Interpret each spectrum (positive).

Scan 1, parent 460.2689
major at m/z 119.086.
moderate at m/z 135.081 / 415.211.
minor at m/z 69.034 / 74.097 / 107.086 / 120.089 / 129.055 / 281.138 / 460.269.
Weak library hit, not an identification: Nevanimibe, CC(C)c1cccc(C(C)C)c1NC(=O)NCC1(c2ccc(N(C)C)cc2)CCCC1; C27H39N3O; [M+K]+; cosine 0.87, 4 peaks. Mass differences fit C2H7N to 415.211. Low-mass fragments fit 119.086 C9H11+, 107.086 C8H11+, 74.097 C4H12N+. It comes off at 0.7 min.

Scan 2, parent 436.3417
major at m/z 59.061 / 74.097 / 149.023 [C8H5O3+].
moderate at m/z 71.086 [C5H11+] / 88.113 / 167.034 [C8H7O4+].
minor at m/z 102.128 / 116.144 / 119.050 [C8H7O+] / 321.133.
Ion formula C26H46NO4+; adduct and structure open. Likely class: Benzene and substituted derivatives. It comes off at 0.8 min.

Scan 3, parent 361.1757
major at m/z 255.112 [C15H15N2O2+ (loss of C4H10O3)] / 297.123 [C17H17N2O3+ (loss of C2H8O2)] / 329.149 [C18H21N2O4+ (loss of CH4O)] / 361.175 [C19H25N2O5+ precursor].
moderate at m/z 59.061 [C2H7N2+] / 74.097 [C4H12N+] / 268.120 [C13H18NO5+ (loss of C6H7N)] / 301.118 [C16H17N2O4+ (loss of C3H8O)] / 314.126 / 316.141.
C19H25N2O5+; most likely C19H24N2O5 as [M+H]+. No structure assigned. This scan alone may not settle the call. It comes off at 0.8 min.

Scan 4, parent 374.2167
major at m/z 74.097 [C4H12N+] / 102.092 [C5H12NO+] / 374.217 [C18H32NO7+ precursor].
moderate at m/z 59.061 / 80.948 / 123.117 [C9H15+] / 127.016 / 274.128 [C12H20NO6+ (loss of C6H12O)].
minor at m/z 81.071 [C6H9+] / 84.081 [C5H10N+].
C18H32NO7+; most likely C18H31NO7 as [M+H]+. No structure assigned. It comes off at 0.7 min.

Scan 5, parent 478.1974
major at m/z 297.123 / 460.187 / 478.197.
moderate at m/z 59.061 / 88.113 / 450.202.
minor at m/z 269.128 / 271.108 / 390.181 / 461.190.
Formula candidates: C26H28N3O6+ (score 0.74, explains 88%); C23H29FN3O7+ (score 0.11, explains 92%); C21H33N3NaO6S+ (score 0.08, explains 92%). If right, neutral C26H27N3O6, [M+H]+. If C26H28N3O6+: peaks explained: 460.187 C26H26N3O5+, 450.202 C25H28N3O5+, 390.181 C23H24N3O3+, 297.123 C17H17N2O3+, 271.108 C15H15N2O3+, 269.128 C16H17N2O2+, 88.113 C5H14N+, 59.061 C2H7N2+. Mass differences fit H2O to 460.187, CO to 450.202. It comes off at 0.8 min.

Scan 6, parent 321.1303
major at m/z 321.131 [C15H22NaO6+ precursor].
moderate at m/z 195.042.
minor at m/z 71.050 [C4H7O+] / 83.050 [C5H7O+] / 113.000 / 127.016 [C7H4NaO+ (loss of C8H18O5)] / 165.031.
C15H22NaO6+; most likely C15H22O6 as [M+Na]+. No structure assigned. This ion alone may not settle the call. It comes off at 0.7 min.

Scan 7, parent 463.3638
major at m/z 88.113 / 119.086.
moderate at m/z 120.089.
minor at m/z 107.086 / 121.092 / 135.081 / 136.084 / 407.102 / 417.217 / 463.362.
Formula candidates: C26H47N4O3+ (score 0.22, explains 67%). Low-mass fragments fit 119.086 C9H11+, 88.113 C5H14N+. It comes off at 0.9 min.

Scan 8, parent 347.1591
major at m/z 255.113 [C15H15N2O2+ (loss of C3H8O3)] / 283.108 [C16H15N2O3+ (loss of C2H8O2)] / 297.123 [C17H17N2O3+ (loss of CH6O2)] / 315.134 [C17H19N2O4+ (loss of CH4O)].
moderate at m/z 59.061 [C2H7N2+] / 74.097 [C4H12N+] / 227.118 [C14H15N2O+ (loss of C4H8O4)] / 240.089 [C11H14NO5+ (loss of C7H9N)] / 241.097 [C14H13N2O2+ (loss of C4H10O3)] / 347.161 [C18H23N2O5+ precursor].
C18H23N2O5+; most likely C18H22N2O5 as [M+H]+. No structure assigned. This scan alone may not settle the call. It comes off at 0.8 min.

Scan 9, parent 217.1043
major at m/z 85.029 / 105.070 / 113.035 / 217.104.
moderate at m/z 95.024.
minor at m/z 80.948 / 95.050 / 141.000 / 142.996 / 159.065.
Low-mass fragments fit 105.070 C8H9+. It comes off at 0.7 min.

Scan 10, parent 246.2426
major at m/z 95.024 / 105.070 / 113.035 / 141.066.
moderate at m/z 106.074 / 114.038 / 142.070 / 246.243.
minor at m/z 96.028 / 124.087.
Ion formula C14H32NO2+; adduct and structure open. This scan alone may not settle the call. Much of the strong signal is not assigned to this ion. It comes off at 0.8 min.

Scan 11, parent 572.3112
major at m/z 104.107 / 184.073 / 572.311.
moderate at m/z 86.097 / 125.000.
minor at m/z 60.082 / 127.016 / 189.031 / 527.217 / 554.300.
Low-mass fragments fit 104.107 C5H14NO+, 86.097 C5H12N+, 60.082 C3H10N+. It comes off at 0.8 min.

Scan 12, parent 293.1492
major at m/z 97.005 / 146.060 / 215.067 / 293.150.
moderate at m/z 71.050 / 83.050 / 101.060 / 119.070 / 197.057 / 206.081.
Likely calcium adduct ion: CaC9H25N4O4+. It comes off at 0.7 min.

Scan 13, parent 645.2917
major at m/z 253.097 [C15H13N2O2+] / 295.108 [C17H15N2O3+] / 297.123 [C17H17N2O3+] / 462.202 [C26H28N3O5+ (loss of C9H13NO3)] / 494.229 [C27H32N3O6+ (loss of C8H9NO2)] / 581.239 [C33H33N4O6+ (loss of C2H8O2)].
moderate at m/z 344.175 [C22H22N3O+] / 463.211 / 582.242 / 613.266 [C34H37N4O7+ (loss of CH4O)].
C35H41N4O8+; most likely C35H40N4O8 as [M+H]+. No structure assigned. It comes off at 0.8 min.
Possible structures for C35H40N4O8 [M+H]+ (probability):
C=CC1=C(C)C(=C(OC)c2[nH]c(C(OC)c3[nH]c(C=C4NC(=O)C(C)=C4C=C)c(C)c3CCC(=O)O)c(CCC(=O)O)c2C)NC1=O (0.19)
other (0.81)

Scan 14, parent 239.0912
major at m/z 102.128 / 116.144 / 179.070 [C10H11O3+ (loss of C2H4O2)] / 193.086 [C11H13O3+ (loss of CH2O2)] / 197.081 [C10H13O4+ (loss of C2H2O)] / 221.081 [C12H13O4+ (loss of H2O)] / 239.091 [C12H15O5+ precursor].
moderate at m/z 105.034 [C7H5O+ (loss of C5H10O4)] / 198.185 / 206.081.
Tentative composition C12H15O5+. It comes off at 0.8 min.

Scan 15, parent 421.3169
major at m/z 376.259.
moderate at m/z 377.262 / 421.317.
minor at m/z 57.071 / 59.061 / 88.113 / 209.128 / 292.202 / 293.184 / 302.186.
Formula candidates: C23H41N4O3+ (score 0.16, explains 76%). Mass differences fit C2H7N to 376.259. It comes off at 0.9 min.

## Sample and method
Organism: Homo sapiens
Extract: chloroform/methanol (2:1)
Material: plasma
Data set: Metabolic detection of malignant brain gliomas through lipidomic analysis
